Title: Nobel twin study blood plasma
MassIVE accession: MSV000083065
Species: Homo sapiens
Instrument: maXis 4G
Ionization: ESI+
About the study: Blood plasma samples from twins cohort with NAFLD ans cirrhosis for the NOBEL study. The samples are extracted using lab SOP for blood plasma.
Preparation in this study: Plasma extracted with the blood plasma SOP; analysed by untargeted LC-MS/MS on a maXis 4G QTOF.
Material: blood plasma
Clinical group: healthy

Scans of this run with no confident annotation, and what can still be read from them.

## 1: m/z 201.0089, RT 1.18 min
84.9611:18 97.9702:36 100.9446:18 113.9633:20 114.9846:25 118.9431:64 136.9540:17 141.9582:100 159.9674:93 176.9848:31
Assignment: Reads as inorganic or metal-containing ion. Confidence 0.65.

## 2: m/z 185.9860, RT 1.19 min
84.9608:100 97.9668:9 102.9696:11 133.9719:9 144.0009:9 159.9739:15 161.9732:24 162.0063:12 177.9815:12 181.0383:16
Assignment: Reads as inorganic or metal-containing ion. Confidence 0.65.

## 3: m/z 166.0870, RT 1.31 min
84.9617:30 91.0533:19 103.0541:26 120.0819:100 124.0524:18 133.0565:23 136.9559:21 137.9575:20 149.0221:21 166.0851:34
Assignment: The ion is C9H12NO2+.

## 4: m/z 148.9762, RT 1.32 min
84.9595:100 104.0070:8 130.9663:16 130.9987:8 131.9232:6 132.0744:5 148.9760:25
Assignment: Reads as inorganic or metal-containing ion. Confidence 0.80.

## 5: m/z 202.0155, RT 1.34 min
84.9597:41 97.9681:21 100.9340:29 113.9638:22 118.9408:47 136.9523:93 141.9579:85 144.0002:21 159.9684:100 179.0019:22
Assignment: Reads as inorganic or metal-containing ion. Confidence 0.65.

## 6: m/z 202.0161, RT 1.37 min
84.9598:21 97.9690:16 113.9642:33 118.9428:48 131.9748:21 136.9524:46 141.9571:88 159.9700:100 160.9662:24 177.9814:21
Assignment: Reads as inorganic or metal-containing ion. Confidence 0.80.

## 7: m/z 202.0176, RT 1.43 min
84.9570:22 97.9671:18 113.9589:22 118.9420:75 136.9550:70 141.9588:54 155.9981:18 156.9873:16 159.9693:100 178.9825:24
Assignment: Reads as inorganic or metal-containing ion. Confidence 0.65.

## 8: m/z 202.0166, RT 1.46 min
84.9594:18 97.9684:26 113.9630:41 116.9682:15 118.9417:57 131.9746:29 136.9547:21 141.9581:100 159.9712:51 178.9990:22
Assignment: Reads as inorganic or metal-containing ion. Confidence 0.65.

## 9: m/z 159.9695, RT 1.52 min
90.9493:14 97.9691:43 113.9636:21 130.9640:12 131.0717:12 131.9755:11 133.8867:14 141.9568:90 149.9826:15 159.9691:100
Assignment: Ion formula probably C4H2NO4S+. A better scan would help confirm this.

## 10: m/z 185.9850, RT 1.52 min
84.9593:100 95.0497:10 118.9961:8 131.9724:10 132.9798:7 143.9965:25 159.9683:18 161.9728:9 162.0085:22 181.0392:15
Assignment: Reads as inorganic or metal-containing ion. Confidence 0.65.

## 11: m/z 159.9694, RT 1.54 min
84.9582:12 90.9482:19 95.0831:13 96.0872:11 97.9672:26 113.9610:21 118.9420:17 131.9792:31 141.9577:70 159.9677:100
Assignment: Reads as inorganic or metal-containing ion. Confidence 0.80.

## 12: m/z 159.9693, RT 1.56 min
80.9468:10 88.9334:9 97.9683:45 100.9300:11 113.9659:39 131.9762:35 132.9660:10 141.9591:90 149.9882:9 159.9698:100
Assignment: Reads as inorganic or metal-containing ion. Confidence 0.80.

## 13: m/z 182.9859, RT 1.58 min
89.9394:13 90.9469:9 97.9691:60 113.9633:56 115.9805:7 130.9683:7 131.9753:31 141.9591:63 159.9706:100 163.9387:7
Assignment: Reads as inorganic or metal-containing ion. Confidence 0.80.

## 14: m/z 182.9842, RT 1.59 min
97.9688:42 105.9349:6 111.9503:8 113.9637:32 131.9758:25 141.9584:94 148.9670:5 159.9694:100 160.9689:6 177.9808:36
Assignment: Reads as inorganic or metal-containing ion. Confidence 0.80.

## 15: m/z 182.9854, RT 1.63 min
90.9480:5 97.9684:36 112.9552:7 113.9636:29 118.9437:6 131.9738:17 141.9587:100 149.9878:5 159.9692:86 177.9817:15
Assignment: Reads as inorganic or metal-containing ion. Confidence 0.80.

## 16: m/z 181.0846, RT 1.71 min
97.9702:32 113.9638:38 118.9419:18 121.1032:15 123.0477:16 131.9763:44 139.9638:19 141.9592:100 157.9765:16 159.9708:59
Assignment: Reads as inorganic or metal-containing ion. Confidence 0.80.

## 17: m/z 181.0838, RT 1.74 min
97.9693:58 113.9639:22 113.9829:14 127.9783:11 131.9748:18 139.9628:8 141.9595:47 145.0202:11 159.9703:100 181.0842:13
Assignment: Reads as inorganic or metal-containing ion. Confidence 0.80.

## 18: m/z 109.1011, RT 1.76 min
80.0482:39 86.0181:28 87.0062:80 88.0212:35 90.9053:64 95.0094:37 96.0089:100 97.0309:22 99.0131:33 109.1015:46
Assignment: Ion formula probably C8H13+. May be an in-source fragment. Some main peaks are unassigned, so the spectrum may be mixed.

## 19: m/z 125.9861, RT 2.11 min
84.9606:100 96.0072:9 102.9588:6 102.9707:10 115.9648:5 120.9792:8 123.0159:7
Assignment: Reads as calcium adduct ion (CaC3H4NO2+). Confidence 0.65.

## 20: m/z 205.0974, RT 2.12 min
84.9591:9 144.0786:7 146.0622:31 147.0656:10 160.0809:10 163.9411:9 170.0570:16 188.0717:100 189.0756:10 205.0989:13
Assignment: The ion is C11H13N2O2+.

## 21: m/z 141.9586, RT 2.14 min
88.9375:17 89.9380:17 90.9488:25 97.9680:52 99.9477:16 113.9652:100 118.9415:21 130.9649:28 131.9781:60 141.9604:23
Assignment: Reads as inorganic or metal-containing ion. Confidence 0.80.

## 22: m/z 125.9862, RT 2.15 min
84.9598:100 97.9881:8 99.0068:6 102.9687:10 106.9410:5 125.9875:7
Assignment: Reads as calcium adduct ion (CaC3H4NO2+). A better scan would help confirm this. Confidence 0.88.

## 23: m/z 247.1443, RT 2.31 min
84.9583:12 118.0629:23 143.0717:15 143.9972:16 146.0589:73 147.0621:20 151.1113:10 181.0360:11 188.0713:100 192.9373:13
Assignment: The ion is C14H19N2O2+.

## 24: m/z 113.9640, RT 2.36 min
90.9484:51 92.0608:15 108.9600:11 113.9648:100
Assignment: Reads as iron adduct ion (FeC2H4NO+). A better scan would help confirm this. Confidence 0.94.

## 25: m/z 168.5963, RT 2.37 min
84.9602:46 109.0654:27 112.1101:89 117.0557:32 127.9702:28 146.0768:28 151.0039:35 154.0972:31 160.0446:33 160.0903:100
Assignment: Not annotated.

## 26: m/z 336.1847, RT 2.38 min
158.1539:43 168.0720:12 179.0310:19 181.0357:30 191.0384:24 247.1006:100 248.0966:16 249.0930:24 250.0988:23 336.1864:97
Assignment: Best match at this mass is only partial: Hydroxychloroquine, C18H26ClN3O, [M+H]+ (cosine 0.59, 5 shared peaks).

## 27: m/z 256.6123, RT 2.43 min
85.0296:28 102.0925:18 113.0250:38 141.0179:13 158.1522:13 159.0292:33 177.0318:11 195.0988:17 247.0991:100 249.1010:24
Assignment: Unknown.

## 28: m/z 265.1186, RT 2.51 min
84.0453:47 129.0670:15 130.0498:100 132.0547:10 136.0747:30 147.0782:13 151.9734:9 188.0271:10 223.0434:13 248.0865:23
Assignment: [M+H]+ of C13H16N2O4; probably Phenylacetylglutamine, NC(=O)CCC(NC(=O)Cc1ccccc1)C(=O)O or a near isomer. Likely class: Carboxylic acids and derivatives. Confidence 0.88.
Fragment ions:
- 84.0453 C4H6NO+ (loss of C9H11NO3)
- 130.0498 C5H8NO3+ (loss of C8H9NO)
- 136.0747 C8H10NO+ (loss of C5H7NO3)
Chance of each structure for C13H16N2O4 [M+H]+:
- 0.39 Phenylacetylglutamine, NC(=O)CCC(NC(=O)Cc1ccccc1)C(=O)O
- 0.61 none of these

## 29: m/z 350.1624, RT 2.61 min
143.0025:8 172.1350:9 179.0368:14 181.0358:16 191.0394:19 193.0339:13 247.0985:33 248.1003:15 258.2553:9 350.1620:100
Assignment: Likely formula C18H24ClN3O2 ([M+H]+, ion C18H25ClN3O2+).

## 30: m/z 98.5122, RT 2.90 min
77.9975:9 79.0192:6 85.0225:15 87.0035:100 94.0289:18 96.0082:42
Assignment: Unassigned.

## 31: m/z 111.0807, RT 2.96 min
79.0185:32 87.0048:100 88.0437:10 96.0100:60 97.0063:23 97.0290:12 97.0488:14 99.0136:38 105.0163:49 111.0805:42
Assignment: No confident match or formula.

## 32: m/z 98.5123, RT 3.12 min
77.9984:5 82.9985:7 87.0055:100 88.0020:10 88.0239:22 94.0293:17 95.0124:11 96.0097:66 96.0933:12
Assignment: Unknown.

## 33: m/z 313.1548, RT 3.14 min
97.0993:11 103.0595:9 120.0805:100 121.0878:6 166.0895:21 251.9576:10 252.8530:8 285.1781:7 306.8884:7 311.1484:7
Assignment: Tentatively Phe-Phe, NC(Cc1ccccc1)C(=O)NC(Cc1ccccc1)C(=O)O or a related isomer (C18H20N2O3, [M+H]+). Likely class: Carboxylic acids and derivatives. Confidence 0.60.
Fragment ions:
- 120.0805 C8H10N+ (loss of C10H11NO3)
Chance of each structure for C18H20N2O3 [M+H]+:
- 0.47 Phe-Phe, NC(Cc1ccccc1)C(=O)NC(Cc1ccccc1)C(=O)O
- 0.53 none of these

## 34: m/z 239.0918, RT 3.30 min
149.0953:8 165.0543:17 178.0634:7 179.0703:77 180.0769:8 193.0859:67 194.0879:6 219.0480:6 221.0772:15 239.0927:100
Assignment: Likely formula C12H14O5 ([M+H]+, ion C12H15O5+). A better scan would help confirm this. Confidence 0.91.
Fragment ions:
- 149.0953 C10H13O+ (loss of C2H2O4)
- 165.0543 C9H9O3+ (loss of C3H6O2)
- 179.0703 C10H11O3+ (loss of C2H4O2)
- 193.0859 C11H13O3+ (loss of CH2O2)
- 239.0927 C12H15O5+ precursor
Chance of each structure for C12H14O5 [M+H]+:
- 0.32 3-carboxy-4-methyl-5-propylene-2-furanpropanoic acid, CC=Cc1oc(CCC(=O)O)c(C(=O)O)c1C
- 0.13 3,4-dimethyl-5-carboxyethyl-2-furanacrylic acid, Cc1c(C=CC(=O)O)oc(CCC(=O)O)c1C
- 0.03 CC1=CC(=O)C(CC(=O)O)(CC(=O)O)C(C)=C1
- 0.03 CC1=CC=C(C)C(CC(=O)O)(CC(=O)O)C1=O
- 0.49 none of these
